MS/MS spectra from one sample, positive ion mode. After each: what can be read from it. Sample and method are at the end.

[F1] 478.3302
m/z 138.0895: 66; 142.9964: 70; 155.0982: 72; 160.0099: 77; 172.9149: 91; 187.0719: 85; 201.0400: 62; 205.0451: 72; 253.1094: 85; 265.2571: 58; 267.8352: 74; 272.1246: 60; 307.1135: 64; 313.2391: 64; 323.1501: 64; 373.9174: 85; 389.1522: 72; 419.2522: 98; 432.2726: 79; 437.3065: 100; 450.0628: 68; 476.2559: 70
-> Ion formula probably C24H49NO6P+. A better scan would help confirm this. Elutes at 12.0 min.

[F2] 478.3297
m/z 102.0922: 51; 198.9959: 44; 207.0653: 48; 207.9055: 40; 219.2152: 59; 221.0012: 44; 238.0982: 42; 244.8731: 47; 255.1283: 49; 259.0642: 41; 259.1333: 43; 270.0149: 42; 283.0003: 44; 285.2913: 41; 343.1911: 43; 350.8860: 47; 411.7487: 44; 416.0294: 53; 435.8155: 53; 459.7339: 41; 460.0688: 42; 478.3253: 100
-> Ion formula probably C24H49NO6P+. A better scan would help confirm this. Elutes at 12.0 min.

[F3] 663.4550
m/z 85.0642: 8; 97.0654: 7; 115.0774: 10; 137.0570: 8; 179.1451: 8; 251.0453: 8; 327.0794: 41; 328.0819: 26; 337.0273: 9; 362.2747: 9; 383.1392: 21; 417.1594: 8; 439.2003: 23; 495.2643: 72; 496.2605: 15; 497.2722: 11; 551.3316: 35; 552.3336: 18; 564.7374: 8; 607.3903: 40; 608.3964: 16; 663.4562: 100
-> [M+H]+ of C42H63O4P; a weak lead is Tris(2,4-di-tert-butylphenyl)phosphate, CC(C)(C)c1ccc(OP(=O)(Oc2ccc(C(C)(C)C)cc2C(C)(C)C)Oc2ccc(C(C)(C)C)cc2C(C)(C)C)c(C(C)(C)C)c1 or something close to it. Elutes at 11.9 min.

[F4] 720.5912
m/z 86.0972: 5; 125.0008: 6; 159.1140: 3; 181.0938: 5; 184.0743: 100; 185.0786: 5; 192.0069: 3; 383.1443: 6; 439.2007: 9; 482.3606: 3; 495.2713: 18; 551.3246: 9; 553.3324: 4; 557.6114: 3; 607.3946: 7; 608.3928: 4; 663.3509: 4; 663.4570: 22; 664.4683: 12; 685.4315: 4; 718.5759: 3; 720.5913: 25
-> Likely the lipid PC O-32:0 (C40H82NO7P, [M+H]+). Confidence 0.74. Elutes at 11.9 min.
Annotated peaks: 86.0972 C5H12N+; 184.0743 C5H15NO4P+; 720.5913 C40H83NO7P+ precursor

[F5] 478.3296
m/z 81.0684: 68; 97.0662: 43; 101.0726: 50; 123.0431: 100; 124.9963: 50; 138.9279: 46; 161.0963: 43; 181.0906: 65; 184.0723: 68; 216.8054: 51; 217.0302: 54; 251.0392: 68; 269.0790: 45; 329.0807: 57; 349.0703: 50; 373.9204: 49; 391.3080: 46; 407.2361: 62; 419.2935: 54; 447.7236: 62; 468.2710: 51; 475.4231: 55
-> Ion formula probably C24H49NO6P+. Elutes at 11.9 min.

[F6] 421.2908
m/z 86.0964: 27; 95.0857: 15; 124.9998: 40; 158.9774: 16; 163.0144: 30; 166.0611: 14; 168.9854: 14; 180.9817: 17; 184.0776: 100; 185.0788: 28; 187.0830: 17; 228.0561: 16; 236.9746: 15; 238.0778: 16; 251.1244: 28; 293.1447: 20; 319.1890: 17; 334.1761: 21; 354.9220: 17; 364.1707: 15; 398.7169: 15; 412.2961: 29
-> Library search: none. No confident formula. Elutes at 11.9 min.

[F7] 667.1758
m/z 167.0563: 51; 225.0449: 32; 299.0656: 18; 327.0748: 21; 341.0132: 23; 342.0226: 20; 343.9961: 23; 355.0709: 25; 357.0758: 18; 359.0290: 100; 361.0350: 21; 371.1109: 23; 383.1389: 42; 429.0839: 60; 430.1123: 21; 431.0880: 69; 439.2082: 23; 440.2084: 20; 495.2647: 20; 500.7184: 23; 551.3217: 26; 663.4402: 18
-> Likely siloxane background ion. A better scan would help confirm this. Confidence 0.93. Elutes at 12.3 min.

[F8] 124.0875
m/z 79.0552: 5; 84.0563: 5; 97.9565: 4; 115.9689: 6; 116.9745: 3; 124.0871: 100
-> Ion formula probably C6H10N3+. A better scan would help confirm this. Elutes at 12.0 min.

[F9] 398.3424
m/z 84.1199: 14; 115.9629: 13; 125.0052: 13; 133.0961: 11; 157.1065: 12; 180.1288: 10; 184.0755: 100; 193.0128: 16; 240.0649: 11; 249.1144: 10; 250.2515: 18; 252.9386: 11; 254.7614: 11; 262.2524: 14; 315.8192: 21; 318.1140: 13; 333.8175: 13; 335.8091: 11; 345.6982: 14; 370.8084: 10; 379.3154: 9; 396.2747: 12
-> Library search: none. Ranked ion formulas (unconfirmed): C27H44NO+, score 0.13. Elutes at 12.3 min.

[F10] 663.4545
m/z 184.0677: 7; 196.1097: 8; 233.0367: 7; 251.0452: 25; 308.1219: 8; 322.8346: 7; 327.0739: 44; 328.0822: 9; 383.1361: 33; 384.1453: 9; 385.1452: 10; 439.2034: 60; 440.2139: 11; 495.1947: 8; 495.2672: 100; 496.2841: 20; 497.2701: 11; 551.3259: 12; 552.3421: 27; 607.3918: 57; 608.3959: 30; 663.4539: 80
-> Likely formula C42H63O4P ([M+H]+, ion C42H64O4P+). Class: Organic phosphoric acids and derivatives. Confidence 0.77. Elutes at 12.0 min.
Annotated peaks: 233.0367 C12H10O3P+; 439.2034 C26H32O4P+; 495.2672 C30H40O4P+ loss of C12H24; 551.3259 C34H48O4P+ loss of C8H16; 607.3918 C38H56O4P+ loss of C4H8; 608.3959 C38H57O4P+•; 663.4539 C42H64O4P+ precursor
Possible structures for C42H63O4P [M+H]+ (probability): Tris(2,4-di-tert-butylphenyl)phosphate, CC(C)(C)c1ccc(OP(=O)(Oc2ccc(C(C)(C)C)cc2C(C)(C)C)Oc2ccc(C(C)(C)C)cc2C(C)(C)C)c(C(C)(C)C)c1 21%; CC(C)(C)c1cc(OP(=O)(Oc2ccc(C(C)(C)C)cc2C(C)(C)C)Oc2ccc(C(C)(C)C)cc2C(C)(C)C)cc(C(C)(C)C)c1 4%; none of these 75%

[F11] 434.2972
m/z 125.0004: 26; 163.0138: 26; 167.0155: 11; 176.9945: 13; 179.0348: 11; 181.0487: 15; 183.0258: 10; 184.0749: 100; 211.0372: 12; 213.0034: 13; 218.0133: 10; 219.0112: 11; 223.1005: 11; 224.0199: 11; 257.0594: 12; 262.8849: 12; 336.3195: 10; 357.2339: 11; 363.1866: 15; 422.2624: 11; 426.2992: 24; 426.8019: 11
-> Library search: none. No confident formula. Precursor loses H3PO4 to 336.3195. Elutes at 12.3 min.

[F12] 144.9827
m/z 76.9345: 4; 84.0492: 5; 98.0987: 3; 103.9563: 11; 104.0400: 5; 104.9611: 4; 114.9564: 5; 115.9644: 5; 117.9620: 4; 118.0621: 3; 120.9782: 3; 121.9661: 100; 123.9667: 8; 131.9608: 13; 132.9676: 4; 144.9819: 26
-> Likely inorganic or metal-containing ion. Confidence 0.80. Elutes at 12.1 min.

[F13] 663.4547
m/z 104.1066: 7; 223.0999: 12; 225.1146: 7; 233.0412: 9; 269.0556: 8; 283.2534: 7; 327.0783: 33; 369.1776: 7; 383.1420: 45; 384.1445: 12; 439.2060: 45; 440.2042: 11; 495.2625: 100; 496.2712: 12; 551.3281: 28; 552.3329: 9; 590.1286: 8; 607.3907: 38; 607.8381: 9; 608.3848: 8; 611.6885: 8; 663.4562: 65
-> Ion formula C42H64O4P+; adduct and structure open. Elutes at 11.9 min.

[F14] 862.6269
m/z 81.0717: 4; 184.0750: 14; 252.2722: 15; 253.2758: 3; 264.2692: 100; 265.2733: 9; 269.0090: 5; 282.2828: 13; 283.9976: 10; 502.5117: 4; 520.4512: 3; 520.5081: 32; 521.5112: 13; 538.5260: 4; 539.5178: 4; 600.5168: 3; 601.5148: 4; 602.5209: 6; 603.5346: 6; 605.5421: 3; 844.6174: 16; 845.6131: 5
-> Likely the lipid Hex2Cer 34:1;O2 (C46H87NO13, [M+H]+). A better scan would help confirm this. Confidence 0.80. Elutes at 12.1 min.
Annotated peaks: 184.0750 C12H10NO+; 264.2692 C18H34N+; 520.5081 C34H66NO2+; 603.5346 C39H71O4+; 844.6174 C46H86NO12+ loss of H2O

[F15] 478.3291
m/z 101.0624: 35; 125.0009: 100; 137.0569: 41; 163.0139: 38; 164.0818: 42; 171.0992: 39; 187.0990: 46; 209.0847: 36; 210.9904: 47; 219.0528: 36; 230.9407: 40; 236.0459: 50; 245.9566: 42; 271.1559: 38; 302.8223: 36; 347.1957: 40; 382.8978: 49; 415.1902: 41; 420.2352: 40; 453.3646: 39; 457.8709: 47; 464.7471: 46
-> Ion formula probably C24H49NO6P+. A better scan would help confirm this. Elutes at 12.0 min.

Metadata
Sample origin: Homo sapiens
Mass spectrometer: maXis 4G
Preparation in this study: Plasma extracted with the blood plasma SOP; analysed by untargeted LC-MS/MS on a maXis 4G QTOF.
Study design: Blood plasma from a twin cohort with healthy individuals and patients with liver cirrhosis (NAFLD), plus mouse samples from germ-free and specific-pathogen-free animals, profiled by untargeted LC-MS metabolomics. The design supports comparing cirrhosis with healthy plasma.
Clinical group: healthy
Material: blood plasma
Dataset: Nobel twin study blood plasma
